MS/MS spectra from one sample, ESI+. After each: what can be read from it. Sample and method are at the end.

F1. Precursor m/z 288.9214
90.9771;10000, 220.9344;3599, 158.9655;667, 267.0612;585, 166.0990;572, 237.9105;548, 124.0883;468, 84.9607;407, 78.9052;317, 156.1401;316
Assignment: Likely inorganic or metal-containing ion. Observed at 135 s.

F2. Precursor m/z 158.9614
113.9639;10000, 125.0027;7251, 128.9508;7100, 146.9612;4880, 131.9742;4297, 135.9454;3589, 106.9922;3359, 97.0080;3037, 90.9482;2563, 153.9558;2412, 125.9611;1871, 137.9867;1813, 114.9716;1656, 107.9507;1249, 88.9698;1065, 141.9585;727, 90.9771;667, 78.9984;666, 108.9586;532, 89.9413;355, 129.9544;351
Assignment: Likely inorganic or metal-containing ion. Observed at 109 s.

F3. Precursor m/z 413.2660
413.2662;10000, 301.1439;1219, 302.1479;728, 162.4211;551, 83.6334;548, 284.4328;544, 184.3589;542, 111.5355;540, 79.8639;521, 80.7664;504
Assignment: Composition C24H38NaO4+; not identified further. This scan alone may not settle the call. Observed at 106 s.

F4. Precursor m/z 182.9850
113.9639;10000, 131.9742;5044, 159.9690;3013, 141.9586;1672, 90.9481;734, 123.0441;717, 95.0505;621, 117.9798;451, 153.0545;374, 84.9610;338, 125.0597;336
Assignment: Likely inorganic or metal-containing ion. Observed at 108 s.

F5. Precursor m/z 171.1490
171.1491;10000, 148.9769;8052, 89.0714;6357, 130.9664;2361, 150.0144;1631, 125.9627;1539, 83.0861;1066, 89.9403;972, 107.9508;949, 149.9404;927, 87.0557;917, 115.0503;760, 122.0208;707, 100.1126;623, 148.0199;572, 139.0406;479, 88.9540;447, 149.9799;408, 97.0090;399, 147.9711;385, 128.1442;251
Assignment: Tentative composition C9H19N2O+. The call may need more than this one scan. Observed at 104 s.

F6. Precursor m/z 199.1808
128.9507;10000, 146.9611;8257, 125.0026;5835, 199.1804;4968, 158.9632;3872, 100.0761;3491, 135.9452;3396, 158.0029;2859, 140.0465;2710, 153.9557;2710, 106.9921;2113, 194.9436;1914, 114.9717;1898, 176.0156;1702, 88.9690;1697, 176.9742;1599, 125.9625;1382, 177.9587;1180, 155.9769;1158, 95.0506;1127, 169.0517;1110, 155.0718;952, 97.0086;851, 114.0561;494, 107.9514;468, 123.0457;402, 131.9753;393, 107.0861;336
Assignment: Tentative composition C11H23N2O+. The call may need more than this one scan. Some main peaks are unassigned, so the spectrum may be mixed. Observed at 131 s.

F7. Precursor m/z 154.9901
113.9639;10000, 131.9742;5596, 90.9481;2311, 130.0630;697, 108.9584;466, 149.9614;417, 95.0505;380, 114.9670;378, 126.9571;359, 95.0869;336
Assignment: Likely inorganic or metal-containing ion. Observed at 101 s.

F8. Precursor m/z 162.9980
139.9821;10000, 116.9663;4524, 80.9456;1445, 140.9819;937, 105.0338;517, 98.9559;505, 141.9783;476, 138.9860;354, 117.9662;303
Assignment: Likely inorganic or metal-containing ion. Observed at 103 s.

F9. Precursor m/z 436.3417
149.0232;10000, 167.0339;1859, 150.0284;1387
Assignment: C26H46NO4+; most likely C26H42O4 as [M+NH4]+. No structure assigned. Class: Benzene and substituted derivatives. Observed at 103 s.
Peak assignments: 149.0232 = C8H5O3+; 167.0339 = C8H7O4+
Possible structures for C26H42O4 [M+NH4]+ (probability): Dinonyl phthalate, CCCCCCCCCOC(=O)c1ccccc1C(=O)OCCCCCCCCC, p=10%; dinonan-2-yl benzene-1,3-dicarboxylate, CCCCCCCC(C)OC(=O)c1cccc(C(=O)OC(C)CCCCCCC)c1, p=3%; Di(2,6-dimethyl-4-heptyl) phthalate, CC(C)CC(CC(C)C)OC(=O)c1ccccc1C(=O)OC(CC(C)C)CC(C)C, p=3%; something else, p=84%

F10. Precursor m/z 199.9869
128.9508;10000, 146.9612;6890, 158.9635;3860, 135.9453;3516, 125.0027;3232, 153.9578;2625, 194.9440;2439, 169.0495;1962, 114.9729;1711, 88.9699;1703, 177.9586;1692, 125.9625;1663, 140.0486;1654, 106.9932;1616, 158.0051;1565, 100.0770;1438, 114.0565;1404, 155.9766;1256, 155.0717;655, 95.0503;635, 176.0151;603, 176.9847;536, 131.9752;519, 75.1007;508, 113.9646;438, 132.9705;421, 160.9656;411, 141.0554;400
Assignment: Likely inorganic or metal-containing ion. Observed at 110 s.

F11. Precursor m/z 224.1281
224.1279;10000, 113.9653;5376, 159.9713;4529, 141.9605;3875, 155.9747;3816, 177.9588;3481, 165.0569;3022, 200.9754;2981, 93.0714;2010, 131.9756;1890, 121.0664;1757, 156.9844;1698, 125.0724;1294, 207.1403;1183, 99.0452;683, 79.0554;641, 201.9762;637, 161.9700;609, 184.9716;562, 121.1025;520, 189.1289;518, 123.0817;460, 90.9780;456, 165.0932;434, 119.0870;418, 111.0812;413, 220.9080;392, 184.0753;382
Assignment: Tentative composition C12H18NO3+. The call may need more than this one scan. Some main peaks are unassigned, so the spectrum may be mixed. Observed at 143 s.

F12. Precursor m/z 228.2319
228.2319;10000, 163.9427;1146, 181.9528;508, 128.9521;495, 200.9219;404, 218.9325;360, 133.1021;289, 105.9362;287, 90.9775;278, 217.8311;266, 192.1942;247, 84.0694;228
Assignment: Likely inorganic or metal-containing ion. Observed at 134 s.

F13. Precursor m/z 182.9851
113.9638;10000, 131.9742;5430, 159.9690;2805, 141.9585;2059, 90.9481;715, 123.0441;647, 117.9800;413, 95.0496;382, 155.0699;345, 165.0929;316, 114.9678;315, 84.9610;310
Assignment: Likely inorganic or metal-containing ion. Observed at 135 s.

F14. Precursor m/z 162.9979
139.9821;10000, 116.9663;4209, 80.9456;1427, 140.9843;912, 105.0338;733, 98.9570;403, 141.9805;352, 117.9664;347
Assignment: Likely inorganic or metal-containing ion. Observed at 135 s.

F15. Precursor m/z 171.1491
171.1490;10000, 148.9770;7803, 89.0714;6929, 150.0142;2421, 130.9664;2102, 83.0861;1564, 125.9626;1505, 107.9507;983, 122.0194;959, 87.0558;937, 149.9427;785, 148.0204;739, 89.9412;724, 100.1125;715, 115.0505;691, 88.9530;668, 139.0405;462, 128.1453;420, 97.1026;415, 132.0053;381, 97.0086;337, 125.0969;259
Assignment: Composition C9H19N2O+; not identified further. This scan alone may not settle the call. Observed at 125 s.

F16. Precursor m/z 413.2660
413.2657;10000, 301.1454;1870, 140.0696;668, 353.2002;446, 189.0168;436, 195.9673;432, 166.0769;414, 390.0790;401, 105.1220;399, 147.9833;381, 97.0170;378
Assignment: Tentative composition C24H38NaO4+. Observed at 143 s.

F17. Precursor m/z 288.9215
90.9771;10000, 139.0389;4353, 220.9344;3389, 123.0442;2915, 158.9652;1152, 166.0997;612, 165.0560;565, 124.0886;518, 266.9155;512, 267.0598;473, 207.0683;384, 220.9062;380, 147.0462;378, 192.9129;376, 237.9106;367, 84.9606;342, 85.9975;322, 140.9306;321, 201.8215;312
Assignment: Likely inorganic or metal-containing ion. This scan alone may not settle the call. Observed at 107 s.

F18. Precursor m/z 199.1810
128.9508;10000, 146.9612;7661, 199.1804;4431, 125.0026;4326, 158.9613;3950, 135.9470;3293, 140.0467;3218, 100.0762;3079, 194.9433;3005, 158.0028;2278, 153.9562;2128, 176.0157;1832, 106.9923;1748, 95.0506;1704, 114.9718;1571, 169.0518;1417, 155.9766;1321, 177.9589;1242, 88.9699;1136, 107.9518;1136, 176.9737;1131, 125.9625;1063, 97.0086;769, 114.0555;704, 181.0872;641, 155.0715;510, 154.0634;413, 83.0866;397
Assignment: Tentative composition C11H23N2O+. The call may need more than this one scan. Some main peaks are unassigned, so the spectrum may be mixed. Observed at 98 s.

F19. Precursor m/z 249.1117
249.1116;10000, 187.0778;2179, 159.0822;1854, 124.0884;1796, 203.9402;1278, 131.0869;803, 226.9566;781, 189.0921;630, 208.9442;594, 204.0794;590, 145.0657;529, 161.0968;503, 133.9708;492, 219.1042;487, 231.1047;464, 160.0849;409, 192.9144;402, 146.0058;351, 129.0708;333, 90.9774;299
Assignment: Tentative composition C14H17O4+. Observed at 141 s.

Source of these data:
Source given for the study: drinking fountain
Acquired on: Q Exactive
Preparation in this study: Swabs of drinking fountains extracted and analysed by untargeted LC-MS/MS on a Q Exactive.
Material: drinking fountain swab
Setting: public drinking fountain
Dataset: Wide MS Course Human Habitat Group 5
